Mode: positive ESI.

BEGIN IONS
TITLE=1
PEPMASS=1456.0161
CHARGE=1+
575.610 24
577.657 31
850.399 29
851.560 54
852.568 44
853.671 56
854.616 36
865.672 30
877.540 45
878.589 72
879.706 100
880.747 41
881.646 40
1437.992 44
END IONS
Ion formula probably C81H149O17P2+. This ion alone may not settle the call. Much of the strong signal is not assigned to this ion. RT 3992 s.

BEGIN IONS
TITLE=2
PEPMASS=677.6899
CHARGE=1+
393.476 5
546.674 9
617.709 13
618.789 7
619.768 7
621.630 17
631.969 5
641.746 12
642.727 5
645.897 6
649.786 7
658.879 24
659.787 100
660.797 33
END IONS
Reads as inorganic or metal-containing ion. RT 3993 s.

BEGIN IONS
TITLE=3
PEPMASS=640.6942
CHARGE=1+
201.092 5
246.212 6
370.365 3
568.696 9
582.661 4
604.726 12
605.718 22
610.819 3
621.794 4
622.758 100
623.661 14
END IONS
Reads as inorganic or metal-containing ion. RT 3999 s.

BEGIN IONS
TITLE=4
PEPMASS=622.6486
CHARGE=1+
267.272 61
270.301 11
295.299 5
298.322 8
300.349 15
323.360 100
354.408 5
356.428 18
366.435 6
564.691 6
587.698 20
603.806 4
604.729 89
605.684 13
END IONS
Ion formula probably C41H84NO2+. A better scan would help confirm this. RT 4005 s.

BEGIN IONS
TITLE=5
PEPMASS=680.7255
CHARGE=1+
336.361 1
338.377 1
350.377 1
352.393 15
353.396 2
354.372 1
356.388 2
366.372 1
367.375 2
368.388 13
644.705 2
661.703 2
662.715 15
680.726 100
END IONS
Reads as inorganic or metal-containing ion. A better scan would help confirm this. RT 4009 s.

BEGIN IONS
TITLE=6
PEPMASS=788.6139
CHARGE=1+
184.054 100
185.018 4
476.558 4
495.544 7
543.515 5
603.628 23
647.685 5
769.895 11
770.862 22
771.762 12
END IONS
Ion formula probably C44H87NO8P+. RT 4015 s.

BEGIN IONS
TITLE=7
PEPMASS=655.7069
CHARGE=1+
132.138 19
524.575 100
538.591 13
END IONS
Reads as inorganic or metal-containing ion. RT 4016 s.

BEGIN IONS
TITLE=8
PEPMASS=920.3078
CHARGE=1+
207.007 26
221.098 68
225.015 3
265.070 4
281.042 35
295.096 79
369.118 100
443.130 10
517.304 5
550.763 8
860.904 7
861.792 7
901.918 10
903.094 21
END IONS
Reads as siloxane background ion. A better scan would help confirm this. RT 4017 s.

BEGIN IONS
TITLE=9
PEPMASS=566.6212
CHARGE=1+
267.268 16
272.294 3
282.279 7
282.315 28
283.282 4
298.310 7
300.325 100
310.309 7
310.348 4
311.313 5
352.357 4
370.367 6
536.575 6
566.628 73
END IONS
Ranked ion formulas (unconfirmed): C38H80NO+ 0.64. If right, neutral C38H79NO, [M+H]+. If C38H80NO+: fragment formulas: 536.575 C36H74NO+, 300.325 C19H42NO+, 298.310 C19H40NO+, 282.315 C19H40N+, 267.268 C18H35O+. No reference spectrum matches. RT 4018 s.

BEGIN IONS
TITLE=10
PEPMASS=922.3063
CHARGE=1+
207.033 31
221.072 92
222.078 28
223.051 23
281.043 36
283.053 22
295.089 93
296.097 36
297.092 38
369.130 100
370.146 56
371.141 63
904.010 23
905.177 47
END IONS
Reads as siloxane background ion. A better scan would help confirm this. RT 4019 s.

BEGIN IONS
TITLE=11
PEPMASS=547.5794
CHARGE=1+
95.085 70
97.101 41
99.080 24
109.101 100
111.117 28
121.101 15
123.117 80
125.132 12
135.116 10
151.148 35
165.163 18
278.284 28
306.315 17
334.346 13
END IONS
Ion formula probably C38H75O+. RT 4024 s.
Assigned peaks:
  165.163 C12H21+
  151.148 C11H19+
  135.116 C10H15+
  125.132 C9H17+
  123.117 C9H15+
  121.101 C9H13+
  111.117 C8H15+
  109.101 C8H13+
  99.080 C6H11O+
  97.101 C7H13+
  95.085 C7H11+

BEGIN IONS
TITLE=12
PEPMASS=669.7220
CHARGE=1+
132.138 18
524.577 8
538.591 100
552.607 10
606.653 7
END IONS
Reads as inorganic or metal-containing ion. A better scan would help confirm this. RT 4028 s.

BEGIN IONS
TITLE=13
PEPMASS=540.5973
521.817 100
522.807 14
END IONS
Ion formula probably C36H76NO+. What was isolated is the M+2 isotope of that ion. RT 4030 s.

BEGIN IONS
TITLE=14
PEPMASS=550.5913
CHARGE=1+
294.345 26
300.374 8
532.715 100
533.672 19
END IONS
Ion formula probably C37H76NO+. A better scan would help confirm this. RT 4033 s.

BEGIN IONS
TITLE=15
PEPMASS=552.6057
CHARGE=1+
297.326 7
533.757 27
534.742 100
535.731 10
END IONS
Reads as inorganic or metal-containing ion. RT 4033 s.

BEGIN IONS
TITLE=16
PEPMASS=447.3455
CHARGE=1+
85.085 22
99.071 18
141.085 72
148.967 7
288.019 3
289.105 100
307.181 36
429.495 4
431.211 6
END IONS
Ion formula probably C28H47O4+. A better scan would help confirm this. Much of the strong signal is not assigned to this ion. RT 4034 s.

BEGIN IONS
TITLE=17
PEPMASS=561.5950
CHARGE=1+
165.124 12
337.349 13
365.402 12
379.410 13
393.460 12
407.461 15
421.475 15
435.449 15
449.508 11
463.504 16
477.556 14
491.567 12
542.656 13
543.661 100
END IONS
Ion formula probably C39H77O+. This ion alone may not settle the call. RT 4036 s.

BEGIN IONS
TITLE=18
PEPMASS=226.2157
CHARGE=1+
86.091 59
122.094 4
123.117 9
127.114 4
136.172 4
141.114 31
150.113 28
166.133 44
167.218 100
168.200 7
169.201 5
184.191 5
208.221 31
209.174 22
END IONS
Ion formula probably C14H28NO+. A better scan would help confirm this. Much of the strong signal is not assigned to this ion. RT 4037 s.

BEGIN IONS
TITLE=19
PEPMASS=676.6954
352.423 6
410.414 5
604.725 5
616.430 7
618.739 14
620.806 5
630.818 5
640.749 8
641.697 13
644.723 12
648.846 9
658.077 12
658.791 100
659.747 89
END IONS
Reads as inorganic or metal-containing ion. RT 4039 s.

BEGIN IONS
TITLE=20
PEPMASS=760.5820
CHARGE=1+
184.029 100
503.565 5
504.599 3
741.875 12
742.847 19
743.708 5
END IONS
The ion is C42H83NO8P+. Likely class: Glycerophospholipids. A better scan would help confirm this. RT 4045 s.
Assigned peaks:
  184.029 C8H9O3P+•

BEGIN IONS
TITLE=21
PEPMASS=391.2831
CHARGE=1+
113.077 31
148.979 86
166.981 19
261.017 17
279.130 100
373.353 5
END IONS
Ion formula probably C24H39O4+. A better scan would help confirm this. Much of the strong signal is not assigned to this ion. RT 4045 s.

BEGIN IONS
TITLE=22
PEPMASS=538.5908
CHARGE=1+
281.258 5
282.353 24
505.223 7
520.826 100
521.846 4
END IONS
Ion formula probably C36H76NO+. RT 4052 s.

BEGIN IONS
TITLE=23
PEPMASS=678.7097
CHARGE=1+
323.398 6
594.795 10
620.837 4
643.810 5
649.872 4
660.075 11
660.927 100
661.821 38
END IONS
Reads as inorganic or metal-containing ion. A better scan would help confirm this. RT 4053 s.

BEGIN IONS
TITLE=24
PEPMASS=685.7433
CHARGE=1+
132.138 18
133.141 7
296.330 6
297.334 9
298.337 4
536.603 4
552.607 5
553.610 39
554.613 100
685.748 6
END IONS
Reads as inorganic or metal-containing ion. A better scan would help confirm this. RT 4054 s.

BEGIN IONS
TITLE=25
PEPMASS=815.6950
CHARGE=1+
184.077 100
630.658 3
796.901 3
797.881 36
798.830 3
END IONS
Ion formula probably C47H96N2O6P+. RT 4057 s.

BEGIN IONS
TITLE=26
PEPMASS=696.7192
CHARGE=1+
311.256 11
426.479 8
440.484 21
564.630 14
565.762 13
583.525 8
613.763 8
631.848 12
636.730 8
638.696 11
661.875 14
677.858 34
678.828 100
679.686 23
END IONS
Reads as inorganic or metal-containing ion. RT 4060 s.

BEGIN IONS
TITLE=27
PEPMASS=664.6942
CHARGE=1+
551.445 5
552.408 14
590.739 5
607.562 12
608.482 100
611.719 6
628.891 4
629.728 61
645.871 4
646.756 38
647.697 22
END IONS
Ion formula probably C44H90NO2+. Much of the strong signal is not assigned to this ion. RT 4062 s.

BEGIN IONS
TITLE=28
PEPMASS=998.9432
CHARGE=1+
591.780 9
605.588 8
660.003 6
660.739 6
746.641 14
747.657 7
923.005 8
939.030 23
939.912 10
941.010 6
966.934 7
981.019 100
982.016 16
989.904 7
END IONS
Ion formula probably C65H124NO5+. A better scan would help confirm this. RT 4065 s.

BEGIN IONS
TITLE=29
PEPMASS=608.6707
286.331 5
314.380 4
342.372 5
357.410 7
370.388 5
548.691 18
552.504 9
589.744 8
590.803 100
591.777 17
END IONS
Reads as inorganic or metal-containing ion. RT 4068 s.

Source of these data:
Species: Homo sapiens
MS platform: LTQ Orbitrap Velos
Method: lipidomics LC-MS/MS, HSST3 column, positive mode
Material: primary lung fibroblasts
Time: 24 h
Treatment: mock infection (control)
Study: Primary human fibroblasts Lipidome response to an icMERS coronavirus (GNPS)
